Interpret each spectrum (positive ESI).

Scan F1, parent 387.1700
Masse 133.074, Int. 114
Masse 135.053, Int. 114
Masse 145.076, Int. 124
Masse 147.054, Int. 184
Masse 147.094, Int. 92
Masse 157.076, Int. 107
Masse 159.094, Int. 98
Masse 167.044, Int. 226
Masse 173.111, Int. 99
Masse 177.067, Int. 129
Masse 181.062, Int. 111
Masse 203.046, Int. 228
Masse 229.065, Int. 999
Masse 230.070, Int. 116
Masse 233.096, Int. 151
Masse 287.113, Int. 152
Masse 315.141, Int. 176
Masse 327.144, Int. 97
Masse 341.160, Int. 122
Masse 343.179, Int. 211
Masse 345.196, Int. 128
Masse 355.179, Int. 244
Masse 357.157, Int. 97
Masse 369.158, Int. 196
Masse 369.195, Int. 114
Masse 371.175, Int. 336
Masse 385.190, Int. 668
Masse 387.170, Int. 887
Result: Losses from the precursor: H2O to 369.158, CO2 to 343.179. tR 196 s.

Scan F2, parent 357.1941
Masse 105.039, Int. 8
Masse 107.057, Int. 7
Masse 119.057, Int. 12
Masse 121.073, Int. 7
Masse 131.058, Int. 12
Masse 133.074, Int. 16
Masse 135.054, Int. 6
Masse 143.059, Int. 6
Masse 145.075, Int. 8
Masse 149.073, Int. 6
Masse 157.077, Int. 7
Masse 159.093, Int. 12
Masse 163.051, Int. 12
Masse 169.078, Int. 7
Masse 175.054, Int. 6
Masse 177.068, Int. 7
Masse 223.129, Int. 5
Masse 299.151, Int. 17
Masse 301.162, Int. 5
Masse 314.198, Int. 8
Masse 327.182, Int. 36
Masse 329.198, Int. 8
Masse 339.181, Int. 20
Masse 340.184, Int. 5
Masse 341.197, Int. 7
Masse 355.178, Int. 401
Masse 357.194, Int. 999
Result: Tentative formulas, best first: C17H30N2O4P+ (score 0.69, explains 69%). If right, neutral C17H29N2O4P, [M+H]+. tR 198 s.

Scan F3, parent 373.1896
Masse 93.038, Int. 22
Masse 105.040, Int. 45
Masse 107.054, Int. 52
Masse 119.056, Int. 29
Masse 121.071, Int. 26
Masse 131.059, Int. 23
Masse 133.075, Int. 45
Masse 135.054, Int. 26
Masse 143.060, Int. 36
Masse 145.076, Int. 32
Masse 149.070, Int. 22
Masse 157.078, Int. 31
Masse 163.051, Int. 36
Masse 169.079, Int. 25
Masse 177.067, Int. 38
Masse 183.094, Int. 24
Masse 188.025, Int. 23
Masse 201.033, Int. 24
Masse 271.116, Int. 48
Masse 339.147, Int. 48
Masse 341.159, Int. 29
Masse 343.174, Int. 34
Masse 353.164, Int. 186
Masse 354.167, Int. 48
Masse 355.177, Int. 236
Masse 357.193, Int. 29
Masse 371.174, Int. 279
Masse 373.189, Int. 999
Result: Tentative formulas, best first: C17H30N2O5P+ (score 0.18, explains 59%). Losses from the precursor: H2O to 355.177. tR 204 s.

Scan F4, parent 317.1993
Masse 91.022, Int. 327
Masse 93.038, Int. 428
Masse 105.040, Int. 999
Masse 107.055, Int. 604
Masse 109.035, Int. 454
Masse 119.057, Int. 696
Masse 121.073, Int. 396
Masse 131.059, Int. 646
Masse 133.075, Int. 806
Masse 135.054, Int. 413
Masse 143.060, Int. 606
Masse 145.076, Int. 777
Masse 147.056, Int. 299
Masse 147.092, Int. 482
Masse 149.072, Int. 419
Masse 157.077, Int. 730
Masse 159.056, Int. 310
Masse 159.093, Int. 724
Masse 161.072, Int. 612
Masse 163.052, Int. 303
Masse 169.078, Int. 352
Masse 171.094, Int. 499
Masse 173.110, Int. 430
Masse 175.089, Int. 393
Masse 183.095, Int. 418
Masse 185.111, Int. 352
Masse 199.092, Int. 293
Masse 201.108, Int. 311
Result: No confident match or formula. tR 207 s.

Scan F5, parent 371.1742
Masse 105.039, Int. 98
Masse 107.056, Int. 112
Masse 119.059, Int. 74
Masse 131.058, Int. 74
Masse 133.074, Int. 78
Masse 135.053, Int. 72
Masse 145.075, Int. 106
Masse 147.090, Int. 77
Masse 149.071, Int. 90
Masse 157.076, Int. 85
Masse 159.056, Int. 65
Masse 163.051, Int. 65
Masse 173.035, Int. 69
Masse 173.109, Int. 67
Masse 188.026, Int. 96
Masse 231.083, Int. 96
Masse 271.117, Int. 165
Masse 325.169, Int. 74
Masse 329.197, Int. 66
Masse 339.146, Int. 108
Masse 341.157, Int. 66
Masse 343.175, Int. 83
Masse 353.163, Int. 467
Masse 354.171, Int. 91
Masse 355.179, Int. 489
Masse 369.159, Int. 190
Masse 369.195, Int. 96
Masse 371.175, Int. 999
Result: Losses from the precursor: H2O to 353.163. tR 205 s.

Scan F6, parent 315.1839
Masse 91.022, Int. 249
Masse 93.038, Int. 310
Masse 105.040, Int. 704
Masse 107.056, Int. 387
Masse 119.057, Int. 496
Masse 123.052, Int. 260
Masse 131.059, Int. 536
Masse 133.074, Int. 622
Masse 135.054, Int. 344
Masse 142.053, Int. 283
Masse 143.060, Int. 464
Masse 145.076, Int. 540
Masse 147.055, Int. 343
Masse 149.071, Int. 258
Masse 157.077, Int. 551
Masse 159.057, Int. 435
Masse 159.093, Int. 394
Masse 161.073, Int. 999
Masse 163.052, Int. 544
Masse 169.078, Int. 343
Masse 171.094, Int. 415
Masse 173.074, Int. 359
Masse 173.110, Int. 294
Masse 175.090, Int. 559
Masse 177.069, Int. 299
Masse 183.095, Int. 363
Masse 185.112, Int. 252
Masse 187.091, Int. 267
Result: No annotation. tR 202 s.

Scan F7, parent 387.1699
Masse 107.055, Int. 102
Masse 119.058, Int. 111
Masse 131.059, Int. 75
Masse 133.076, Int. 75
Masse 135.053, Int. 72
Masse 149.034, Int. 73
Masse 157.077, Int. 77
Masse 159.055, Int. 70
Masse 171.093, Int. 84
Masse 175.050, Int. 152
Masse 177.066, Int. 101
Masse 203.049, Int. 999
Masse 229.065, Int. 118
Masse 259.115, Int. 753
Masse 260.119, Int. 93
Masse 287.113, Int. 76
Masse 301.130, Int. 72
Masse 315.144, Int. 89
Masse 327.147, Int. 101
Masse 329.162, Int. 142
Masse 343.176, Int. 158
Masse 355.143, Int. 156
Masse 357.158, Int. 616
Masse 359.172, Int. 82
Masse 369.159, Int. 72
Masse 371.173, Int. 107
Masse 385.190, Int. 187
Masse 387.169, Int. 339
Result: Losses from the precursor: CH2O to 357.158, CH4O to 355.143, C2H4O2 to 327.147. tR 199 s.

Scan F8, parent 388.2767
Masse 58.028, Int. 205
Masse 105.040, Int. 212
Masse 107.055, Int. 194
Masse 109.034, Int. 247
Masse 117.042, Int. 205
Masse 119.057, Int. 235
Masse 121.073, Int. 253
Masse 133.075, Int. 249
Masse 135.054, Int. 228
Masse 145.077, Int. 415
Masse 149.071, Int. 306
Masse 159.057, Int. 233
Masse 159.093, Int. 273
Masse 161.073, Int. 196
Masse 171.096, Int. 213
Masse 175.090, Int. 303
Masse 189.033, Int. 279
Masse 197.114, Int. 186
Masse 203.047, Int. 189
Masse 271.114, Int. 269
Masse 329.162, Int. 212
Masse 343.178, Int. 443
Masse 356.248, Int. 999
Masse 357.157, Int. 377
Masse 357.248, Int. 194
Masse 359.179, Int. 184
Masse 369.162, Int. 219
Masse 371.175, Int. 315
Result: Unassigned. tR 205 s.

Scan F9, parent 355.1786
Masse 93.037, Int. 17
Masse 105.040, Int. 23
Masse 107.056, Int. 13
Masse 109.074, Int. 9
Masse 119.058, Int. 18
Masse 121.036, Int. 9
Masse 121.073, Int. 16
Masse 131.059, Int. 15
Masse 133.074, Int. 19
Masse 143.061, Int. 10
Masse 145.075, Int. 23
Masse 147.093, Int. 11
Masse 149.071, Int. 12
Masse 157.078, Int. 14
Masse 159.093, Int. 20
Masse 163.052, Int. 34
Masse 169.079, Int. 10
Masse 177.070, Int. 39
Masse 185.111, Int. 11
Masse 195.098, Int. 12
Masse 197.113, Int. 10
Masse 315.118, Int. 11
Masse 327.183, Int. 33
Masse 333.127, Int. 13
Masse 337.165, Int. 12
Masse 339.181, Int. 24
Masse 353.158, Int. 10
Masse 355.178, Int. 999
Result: Tentative formulas, best first: C17H28N2O4P+ (score 0.47, explains 44%). Losses from the precursor: CO to 327.183. tR 200 s.

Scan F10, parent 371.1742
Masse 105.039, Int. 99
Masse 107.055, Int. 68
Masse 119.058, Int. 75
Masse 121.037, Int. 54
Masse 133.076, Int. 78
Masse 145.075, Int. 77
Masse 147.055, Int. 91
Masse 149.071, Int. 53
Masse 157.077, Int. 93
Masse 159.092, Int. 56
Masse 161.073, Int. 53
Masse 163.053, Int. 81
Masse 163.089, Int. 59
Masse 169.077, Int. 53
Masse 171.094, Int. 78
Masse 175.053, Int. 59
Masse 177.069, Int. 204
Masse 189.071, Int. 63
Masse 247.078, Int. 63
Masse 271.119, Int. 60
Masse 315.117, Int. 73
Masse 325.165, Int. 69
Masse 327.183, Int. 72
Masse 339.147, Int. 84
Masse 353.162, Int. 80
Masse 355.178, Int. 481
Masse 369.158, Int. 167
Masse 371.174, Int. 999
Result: Losses from the precursor: CH4O to 339.147, CO2 to 327.183. tR 201 s.

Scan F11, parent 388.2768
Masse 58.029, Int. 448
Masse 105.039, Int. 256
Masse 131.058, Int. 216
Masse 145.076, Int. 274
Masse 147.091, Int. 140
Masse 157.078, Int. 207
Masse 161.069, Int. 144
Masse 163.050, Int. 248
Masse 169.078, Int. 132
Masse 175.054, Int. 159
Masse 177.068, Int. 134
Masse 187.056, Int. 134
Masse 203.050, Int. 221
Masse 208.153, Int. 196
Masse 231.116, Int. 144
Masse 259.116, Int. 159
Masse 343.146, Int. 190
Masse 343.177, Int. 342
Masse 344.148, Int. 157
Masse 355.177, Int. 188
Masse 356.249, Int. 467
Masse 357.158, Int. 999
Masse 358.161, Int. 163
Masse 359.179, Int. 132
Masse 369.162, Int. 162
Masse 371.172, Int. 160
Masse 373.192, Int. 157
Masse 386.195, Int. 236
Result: Losses from the precursor: CH4O to 356.249. Fragments with one fitting formula: 58.029 C2H4NO+. tR 203 s.

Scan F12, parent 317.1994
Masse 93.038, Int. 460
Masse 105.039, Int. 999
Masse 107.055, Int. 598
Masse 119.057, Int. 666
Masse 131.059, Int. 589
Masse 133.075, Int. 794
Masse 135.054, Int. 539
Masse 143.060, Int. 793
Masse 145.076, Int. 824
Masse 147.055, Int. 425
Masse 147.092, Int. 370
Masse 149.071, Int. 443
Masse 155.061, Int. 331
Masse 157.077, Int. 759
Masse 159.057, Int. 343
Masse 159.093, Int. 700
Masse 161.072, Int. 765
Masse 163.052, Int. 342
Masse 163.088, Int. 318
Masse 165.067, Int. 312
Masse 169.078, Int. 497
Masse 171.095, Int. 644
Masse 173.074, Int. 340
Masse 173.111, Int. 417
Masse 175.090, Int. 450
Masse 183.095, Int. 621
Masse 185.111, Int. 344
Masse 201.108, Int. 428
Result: Fragments with one fitting formula: 155.061 C10H7N2+. tR 205 s.

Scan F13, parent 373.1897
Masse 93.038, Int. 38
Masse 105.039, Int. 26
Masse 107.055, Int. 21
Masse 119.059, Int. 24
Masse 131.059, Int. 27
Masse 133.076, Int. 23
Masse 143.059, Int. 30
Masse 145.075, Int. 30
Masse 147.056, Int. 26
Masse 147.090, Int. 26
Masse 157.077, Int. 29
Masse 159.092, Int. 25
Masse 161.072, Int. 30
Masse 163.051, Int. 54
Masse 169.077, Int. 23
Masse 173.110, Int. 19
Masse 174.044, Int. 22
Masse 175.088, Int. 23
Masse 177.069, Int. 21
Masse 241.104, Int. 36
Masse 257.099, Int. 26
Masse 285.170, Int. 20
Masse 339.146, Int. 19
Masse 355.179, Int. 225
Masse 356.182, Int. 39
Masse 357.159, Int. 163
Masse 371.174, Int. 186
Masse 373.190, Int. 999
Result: Losses from the precursor: H2O to 355.179. tR 197 s.

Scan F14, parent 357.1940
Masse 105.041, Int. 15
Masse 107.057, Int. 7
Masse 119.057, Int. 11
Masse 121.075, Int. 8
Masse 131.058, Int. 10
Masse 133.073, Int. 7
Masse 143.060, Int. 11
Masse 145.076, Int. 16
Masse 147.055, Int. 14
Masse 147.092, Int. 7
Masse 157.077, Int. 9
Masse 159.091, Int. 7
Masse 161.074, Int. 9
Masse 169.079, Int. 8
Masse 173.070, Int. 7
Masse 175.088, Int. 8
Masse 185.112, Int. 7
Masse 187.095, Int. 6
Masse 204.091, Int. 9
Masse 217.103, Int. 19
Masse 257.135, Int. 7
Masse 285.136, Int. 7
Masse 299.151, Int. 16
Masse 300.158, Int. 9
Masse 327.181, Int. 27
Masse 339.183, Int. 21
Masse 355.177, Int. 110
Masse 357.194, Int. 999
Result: Tentative formulas, best first: C17H30N2O4P+ (score 0.74, explains 51%). If right, neutral C17H29N2O4P, [M+H]+. Assuming C17H30N2O4P+: main product ions: 339.183 C17H28N2O3P+, 299.151 C14H24N2O3P+, 285.136 C13H22N2O3P+, 173.070 C10H9N2O+, 147.055 C8H7N2O+. Losses from the precursor: H2O to 339.183. tR 203 s.

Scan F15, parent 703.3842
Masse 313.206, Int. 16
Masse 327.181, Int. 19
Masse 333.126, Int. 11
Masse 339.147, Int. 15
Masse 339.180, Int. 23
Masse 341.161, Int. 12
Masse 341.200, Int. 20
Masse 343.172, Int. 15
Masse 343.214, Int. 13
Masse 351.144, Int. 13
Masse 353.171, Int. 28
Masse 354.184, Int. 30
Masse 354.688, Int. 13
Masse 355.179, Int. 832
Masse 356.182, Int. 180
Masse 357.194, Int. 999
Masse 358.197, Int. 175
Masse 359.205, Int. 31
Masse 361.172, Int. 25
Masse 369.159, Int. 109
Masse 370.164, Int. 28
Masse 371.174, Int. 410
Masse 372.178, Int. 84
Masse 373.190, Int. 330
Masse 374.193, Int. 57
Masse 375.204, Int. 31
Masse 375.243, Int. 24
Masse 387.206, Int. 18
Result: Tentative formulas, best first: C34H59N2O11S+ (score 0.21, explains 100%). tR 201 s.

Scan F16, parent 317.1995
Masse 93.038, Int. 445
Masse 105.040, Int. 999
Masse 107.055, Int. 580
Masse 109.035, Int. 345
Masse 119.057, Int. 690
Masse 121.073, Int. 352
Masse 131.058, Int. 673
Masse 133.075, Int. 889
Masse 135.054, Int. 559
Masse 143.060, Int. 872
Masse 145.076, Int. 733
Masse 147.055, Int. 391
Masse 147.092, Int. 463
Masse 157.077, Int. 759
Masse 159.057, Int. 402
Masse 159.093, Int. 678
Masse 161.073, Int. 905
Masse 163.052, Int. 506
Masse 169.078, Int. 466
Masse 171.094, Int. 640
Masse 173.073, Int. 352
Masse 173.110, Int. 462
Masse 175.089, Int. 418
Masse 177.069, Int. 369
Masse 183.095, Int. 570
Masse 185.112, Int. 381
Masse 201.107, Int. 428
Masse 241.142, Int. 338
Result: Not annotated. tR 204 s.

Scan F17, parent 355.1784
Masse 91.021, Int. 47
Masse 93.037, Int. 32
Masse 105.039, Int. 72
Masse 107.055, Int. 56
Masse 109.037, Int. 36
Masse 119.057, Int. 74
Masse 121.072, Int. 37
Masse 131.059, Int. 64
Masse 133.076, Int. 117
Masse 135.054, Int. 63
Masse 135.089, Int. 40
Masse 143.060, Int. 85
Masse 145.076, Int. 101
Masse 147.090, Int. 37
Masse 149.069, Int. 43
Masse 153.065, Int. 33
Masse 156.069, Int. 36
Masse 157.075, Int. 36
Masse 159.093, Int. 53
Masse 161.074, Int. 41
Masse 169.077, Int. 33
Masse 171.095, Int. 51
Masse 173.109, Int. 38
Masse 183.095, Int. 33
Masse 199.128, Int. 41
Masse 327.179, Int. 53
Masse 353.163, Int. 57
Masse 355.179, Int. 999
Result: Tentative formulas, best first: C17H28N2O4P+ (score 0.12, explains 44%). tR 196 s.

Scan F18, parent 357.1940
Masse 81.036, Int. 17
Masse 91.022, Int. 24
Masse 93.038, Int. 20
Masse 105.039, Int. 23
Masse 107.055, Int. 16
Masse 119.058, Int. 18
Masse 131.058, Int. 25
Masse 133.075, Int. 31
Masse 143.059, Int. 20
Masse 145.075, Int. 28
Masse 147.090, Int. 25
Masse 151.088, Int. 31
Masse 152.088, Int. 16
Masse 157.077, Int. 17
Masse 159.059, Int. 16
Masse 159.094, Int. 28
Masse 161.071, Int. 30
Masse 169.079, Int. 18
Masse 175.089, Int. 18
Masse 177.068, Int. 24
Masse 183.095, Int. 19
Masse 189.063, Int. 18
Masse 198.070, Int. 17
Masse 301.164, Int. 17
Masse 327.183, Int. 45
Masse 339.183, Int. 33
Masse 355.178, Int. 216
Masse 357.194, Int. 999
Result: Tentative formulas, best first: C17H30N2O4P+ (score 0.51, explains 44%). If right, neutral C17H29N2O4P, [M+H]+. Assuming C17H30N2O4P+: fragments: 339.183 C17H28N2O3P+, 327.183 C16H28N2O3P+, 177.068 C7H14O3P+, 161.071 C9H9N2O+. Losses from the precursor: H2O to 339.183, CH2O to 327.183. tR 207 s.

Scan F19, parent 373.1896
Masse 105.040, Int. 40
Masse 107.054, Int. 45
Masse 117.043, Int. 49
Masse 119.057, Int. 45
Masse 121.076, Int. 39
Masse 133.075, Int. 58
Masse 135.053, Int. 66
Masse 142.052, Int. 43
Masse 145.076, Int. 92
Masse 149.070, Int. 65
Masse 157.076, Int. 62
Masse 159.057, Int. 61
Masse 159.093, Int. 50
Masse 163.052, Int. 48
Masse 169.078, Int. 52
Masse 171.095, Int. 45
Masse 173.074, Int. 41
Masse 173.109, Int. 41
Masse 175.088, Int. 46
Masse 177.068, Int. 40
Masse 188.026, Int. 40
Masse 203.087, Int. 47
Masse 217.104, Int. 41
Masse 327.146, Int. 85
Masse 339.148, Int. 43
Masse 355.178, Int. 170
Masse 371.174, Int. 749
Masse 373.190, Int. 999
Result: Tentative formulas, best first: C17H30N2O5P+ (score 0.16, explains 66%). Losses from the precursor: H2O to 355.178. tR 207 s.

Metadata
Species: Sarcophyton glaucum
Acquired on: maXis
Latitude and longitude as deposited: 7.54 N, 134.47 E
Material: soft coral tissue, dried
Method: C18 reverse phase, ESI positive, maXis
Extract: dichloromethane-methanol (1:1)
Genotype: clade D
Title: Sarcophyton coral samples from Palau
